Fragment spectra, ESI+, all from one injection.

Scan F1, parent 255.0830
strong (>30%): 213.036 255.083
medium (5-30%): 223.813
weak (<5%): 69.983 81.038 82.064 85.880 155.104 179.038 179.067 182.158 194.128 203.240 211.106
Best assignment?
Mass differences fit C3H6 to 213.036. Fragments: 213.036 C7H10NaO6+, 179.067 C8H12NaO3+, 155.104 C7H16NaO2+. Tentative composition C10H16NaO6+. Confidence 0.79. tR 980 s.

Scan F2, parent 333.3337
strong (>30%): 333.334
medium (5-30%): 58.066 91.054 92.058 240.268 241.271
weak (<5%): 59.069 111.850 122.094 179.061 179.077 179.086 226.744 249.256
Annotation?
Likely Benzyl-dimethyl-tetradecylammonium, CCCCCCCCCCCCCC[N+](C)(C)Cc1ccccc1 or a close isomer (C23H42N, [M]+). Likely class: Benzene and substituted derivatives. The selected precursor is its M+1 isotope peak. Confidence 0.90. tR 989 s.

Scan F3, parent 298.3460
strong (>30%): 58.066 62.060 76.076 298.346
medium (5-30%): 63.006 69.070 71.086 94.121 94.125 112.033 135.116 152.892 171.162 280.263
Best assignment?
Fragment formulas: 71.086 C5H11+, 69.070 C5H9+, 58.066 C3H8N+. Tentative composition C20H44N+. tR 962 s.

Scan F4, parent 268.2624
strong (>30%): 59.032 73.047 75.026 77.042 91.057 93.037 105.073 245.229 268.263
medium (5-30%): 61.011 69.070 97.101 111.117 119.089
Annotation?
Low-mass fragments fit 111.117 C8H15+, 97.101 C7H13+. Formula: undetermined. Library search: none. tR 1130 s.

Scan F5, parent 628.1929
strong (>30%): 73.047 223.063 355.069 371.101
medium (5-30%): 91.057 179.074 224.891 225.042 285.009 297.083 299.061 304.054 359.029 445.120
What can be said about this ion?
Likely siloxane background ion. A better scan would help confirm this. Confidence 0.93. tR 1200 s.

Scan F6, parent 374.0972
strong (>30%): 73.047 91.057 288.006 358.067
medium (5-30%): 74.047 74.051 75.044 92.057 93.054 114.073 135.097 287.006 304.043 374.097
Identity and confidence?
Low-mass fragments fit 93.054 C3H9O3+, 75.044 C3H7O2+. Formula: undetermined. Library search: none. tR 1137 s.

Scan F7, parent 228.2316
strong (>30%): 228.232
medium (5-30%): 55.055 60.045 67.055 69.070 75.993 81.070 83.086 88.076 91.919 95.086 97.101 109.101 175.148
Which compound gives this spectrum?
Fragment formulas: 109.101 C8H13+, 97.101 C7H13+, 95.086 C7H11+, 60.045 C2H6NO+. Likely formula C14H29NO ([M+H]+, ion C14H30NO+). Confidence 0.70. tR 993 s.
Possible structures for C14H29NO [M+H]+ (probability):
- 2-aminotetradec-3-en-1-ol, CCCCCCCCCCC=CC(N)CO (0.40)
- Tetradecanamide, CCCCCCCCCCCCCC(N)=O (0.07)
- 14-aminotetradecan-2-one, CC(=O)CCCCCCCCCCCCN (0.04)
- not listed (0.49)

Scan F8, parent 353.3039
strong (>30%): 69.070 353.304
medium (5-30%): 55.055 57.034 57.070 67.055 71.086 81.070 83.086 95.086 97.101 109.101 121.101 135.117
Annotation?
Main product ions: 97.101 C7H13+, 95.086 C7H11+, 83.086 C6H11+, 69.070 C5H9+. Likely the lipid MG 19:1 (C22H42O4, [M+H-H2O]+). Confidence 0.86. tR 1030 s.

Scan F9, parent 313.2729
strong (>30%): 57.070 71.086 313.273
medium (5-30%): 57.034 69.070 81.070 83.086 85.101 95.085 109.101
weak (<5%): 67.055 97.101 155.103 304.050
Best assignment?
Main product ions: 95.085 C7H11+, 85.101 C6H13+, 71.086 C5H11+, 57.070 C4H9+. Tentatively the lipid MG 16:0 (C19H38O4, [M+H-H2O]+). Confidence 0.55. tR 963 s.

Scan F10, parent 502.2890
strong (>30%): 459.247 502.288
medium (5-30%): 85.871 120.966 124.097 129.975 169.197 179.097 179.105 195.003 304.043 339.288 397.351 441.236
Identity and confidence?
Peaks explained: 459.247 C21H41NaO7P+, 339.288 C21H39O3+. Likely the lipid LPE 18:1 (C23H46NO7P, [M+Na]+). tR 965 s.

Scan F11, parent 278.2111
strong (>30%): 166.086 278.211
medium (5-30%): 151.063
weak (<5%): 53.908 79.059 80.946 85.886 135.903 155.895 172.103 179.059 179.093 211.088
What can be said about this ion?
Tentatively 2-Ethylhexyl 4-(dimethylamino)benzoate, CCCCC(CC)COC(=O)c1ccc(N(C)C)cc1 or a related isomer (C17H27NO2, [M+H]+). Likely class: Benzene and substituted derivatives. Confidence 0.60. tR 1070 s.
Possible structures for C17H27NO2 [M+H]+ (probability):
- 2-Ethylhexyl 4-(dimethylamino)benzoate, CCCCC(CC)COC(=O)c1ccc(N(C)C)cc1 (0.39)
- Terbucarb, CNC(=O)Oc1c(C(C)(C)C)cc(C)cc1C(C)(C)C (0.23)
- not listed (0.38)

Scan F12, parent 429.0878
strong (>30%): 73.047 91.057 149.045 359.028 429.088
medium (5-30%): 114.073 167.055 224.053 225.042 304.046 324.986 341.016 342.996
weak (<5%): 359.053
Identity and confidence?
Likely siloxane background ion. Confidence 0.95. tR 1060 s.

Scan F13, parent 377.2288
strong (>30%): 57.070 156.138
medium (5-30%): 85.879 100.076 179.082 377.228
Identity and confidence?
Low-mass fragments fit 156.138 C9H18NO+, 100.076 C5H10NO+. Formula: undetermined. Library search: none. tR 1110 s.

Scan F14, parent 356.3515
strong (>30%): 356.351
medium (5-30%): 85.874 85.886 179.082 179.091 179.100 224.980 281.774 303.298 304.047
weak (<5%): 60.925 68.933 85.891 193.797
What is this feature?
Tentative composition C22H46NO2+. tR 973 s.

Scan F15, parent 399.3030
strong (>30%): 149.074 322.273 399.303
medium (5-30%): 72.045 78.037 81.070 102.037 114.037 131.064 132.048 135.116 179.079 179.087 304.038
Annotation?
Low-mass fragments fit 135.116 C10H15+, 81.070 C6H9+. Formula candidates: C22H43N2O2S+ 0.11. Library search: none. tR 1105 s.

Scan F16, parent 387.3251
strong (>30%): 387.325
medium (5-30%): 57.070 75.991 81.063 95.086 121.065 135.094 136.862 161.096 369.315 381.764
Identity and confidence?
Mass differences fit H2O to 369.315. Peaks explained: 369.315 C26H41O+, 161.096 C11H13O+, 121.065 C8H9O+, 95.086 C7H11+. Likely formula C26H42O2 ([M+H]+, ion C26H43O2+). Confidence 0.82. tR 1163 s.
Possible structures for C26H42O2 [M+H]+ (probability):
- 1-Phenyl-1,3-eicosanedione, CCCCCCCCCCCCCCCCCC(=O)CC(=O)c1ccccc1 (0.46)
- CC(C)CCCC(C)C1CCC2CCC(=CC=C3CC(O)CCC3=O)CC21C (0.13)
- 1-hydroxy-1-phenylicos-1-en-3-one, CCCCCCCCCCCCCCCCCC(=O)C=C(O)c1ccccc1 (0.08)
- not listed (0.33)

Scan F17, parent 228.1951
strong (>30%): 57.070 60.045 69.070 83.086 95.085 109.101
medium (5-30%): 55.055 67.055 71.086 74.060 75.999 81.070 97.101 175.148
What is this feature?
Fragment formulas: 109.101 C8H13+, 95.085 C7H11+, 60.045 C2H6NO+, 57.070 C4H9+. Likely formula C13H25NO2 ([M+H]+, ion C13H26NO2+). Confidence 0.81. tR 1030 s.

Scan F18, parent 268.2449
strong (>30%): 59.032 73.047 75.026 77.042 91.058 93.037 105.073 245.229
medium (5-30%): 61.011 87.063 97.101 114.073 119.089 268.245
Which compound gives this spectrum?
Formula: undetermined. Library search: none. tR 1138 s.

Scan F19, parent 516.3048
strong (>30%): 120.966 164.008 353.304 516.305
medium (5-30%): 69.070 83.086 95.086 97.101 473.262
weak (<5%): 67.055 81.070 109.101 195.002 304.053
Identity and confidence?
Assigned ions: 473.262 C22H43NaO7P+, 353.304 C22H41O3+, 164.008 C2H8NNaO4P+, 83.086 C6H11+. Ion formula C24H48NNaO7P+; adduct and structure open. Likely class: Glycerophospholipids. Confidence 1.00. tR 1002 s.

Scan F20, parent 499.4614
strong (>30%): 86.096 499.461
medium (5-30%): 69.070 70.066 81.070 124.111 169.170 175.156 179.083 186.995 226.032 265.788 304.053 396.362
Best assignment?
Assigned ions: 396.362 C28H46N+, 86.096 C5H12N+, 81.070 C6H9+. Tentative composition C33H59N2O+. tR 999 s.

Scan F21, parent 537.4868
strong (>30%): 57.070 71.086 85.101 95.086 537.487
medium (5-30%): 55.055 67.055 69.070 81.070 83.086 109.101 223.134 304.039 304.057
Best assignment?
Main product ions: 71.086 C5H11+, 57.070 C4H9+. Tentative composition C34H65O4+. tR 1182 s.

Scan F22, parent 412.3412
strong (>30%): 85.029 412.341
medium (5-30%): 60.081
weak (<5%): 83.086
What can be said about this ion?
Tentative composition C24H46NO4+. A better scan would help confirm this. Confidence 0.85. tR 976 s.

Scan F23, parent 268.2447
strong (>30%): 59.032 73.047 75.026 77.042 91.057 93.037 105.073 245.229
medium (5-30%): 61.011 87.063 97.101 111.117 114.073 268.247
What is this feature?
Formula: undetermined. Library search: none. tR 989 s.

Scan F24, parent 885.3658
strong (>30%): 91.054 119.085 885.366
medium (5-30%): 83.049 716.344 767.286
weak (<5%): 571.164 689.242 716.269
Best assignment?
Low-mass fragments fit 119.085 C9H11+, 91.054 C7H7+, 83.049 C5H7O+. Possible markers: 91.054 (benzyl or tropylium). Formula: undetermined. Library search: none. tR 1189 s.

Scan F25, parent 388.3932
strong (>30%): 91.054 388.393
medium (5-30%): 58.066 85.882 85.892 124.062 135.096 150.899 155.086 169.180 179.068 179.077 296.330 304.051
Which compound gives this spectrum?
Assigned ions: 296.330 C20H42N+, 91.054 C7H7+, 58.066 C3H8N+. Ion formula C27H50N+; adduct and structure open. tR 1122 s.

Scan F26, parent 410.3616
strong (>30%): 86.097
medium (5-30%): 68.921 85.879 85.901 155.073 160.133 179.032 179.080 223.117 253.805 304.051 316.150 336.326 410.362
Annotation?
Fragment formulas: 336.326 C22H42NO+, 160.133 C8H18NO2+, 86.097 C5H12N+. Tentatively the lipid FA 19:1 amide of leucine (C25H47NO3, [M+H]+). Confidence 0.51. tR 1201 s.

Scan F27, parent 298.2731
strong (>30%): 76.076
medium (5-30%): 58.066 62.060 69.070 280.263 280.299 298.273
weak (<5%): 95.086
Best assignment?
Fragments: 76.076 C3H10NO+, 58.066 C3H8N+. Likely formula C18H35NO2 ([M+H]+, ion C18H36NO2+). Confidence 0.84. tR 952 s.

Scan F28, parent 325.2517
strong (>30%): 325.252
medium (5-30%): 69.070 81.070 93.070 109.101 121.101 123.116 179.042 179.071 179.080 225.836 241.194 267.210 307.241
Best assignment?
Mass differences fit H2O to 307.241. Peaks explained: 307.241 C23H31+, 123.116 C9H15+, 121.101 C9H13+. Tentative composition C23H33O+. Confidence 0.88. tR 962 s.
Possible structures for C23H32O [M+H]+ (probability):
- 8,18-propano-retinal, CC(C=CC=C(C)C1=CC2=C(CCCC1)CCCC2(C)C)=CC=O (0.10)
- CC(C=CC1=C(C)CCCC1(C)C)=C1CCCC(=CC=O)C2CC12 (0.05)
- CC(C=CC1=C(C)CCCC1(C)C)=CC=C1CCCC(C=O)=C1C (0.04)
- CC(C=CC1=C(C)CCCC1(C)C)=C1C=CC(=CC=O)CCCC1 (0.04)
- CC(C=CC1=C(C=CC2=C(C)CCCC2(C)C)CCCC1)=CC=O (0.04)
- not listed (0.73)

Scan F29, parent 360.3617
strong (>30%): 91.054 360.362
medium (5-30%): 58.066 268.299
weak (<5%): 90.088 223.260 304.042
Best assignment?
Ion formula C25H46N+; adduct and structure open. Likely class: Benzene and substituted derivatives. A better scan would help confirm this. Confidence 0.98. tR 1062 s.

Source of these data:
Run details: method: positive ionization, MS/MS, C18 HPLC-HRMS; run type: pooled QC
Title: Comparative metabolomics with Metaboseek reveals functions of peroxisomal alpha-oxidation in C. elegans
